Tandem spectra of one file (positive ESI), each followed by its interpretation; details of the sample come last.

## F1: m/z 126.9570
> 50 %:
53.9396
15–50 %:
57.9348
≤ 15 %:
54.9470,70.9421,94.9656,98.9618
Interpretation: Likely inorganic or metal-containing ion. Confidence 0.80.

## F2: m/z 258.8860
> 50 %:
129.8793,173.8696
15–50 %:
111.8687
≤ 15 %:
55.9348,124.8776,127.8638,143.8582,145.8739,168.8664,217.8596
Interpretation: Likely inorganic or metal-containing ion. Confidence 0.80.

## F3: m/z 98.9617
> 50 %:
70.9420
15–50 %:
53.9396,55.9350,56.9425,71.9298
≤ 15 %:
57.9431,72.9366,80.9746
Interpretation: Likely inorganic or metal-containing ion. Confidence 0.80.

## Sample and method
Organism: Homo sapiens
Acquired on: 6545 Q-TOF LC/MS
Study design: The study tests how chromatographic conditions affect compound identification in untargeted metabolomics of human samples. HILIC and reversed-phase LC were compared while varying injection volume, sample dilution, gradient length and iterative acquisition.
This injection: dose: 05 uL injection
Title: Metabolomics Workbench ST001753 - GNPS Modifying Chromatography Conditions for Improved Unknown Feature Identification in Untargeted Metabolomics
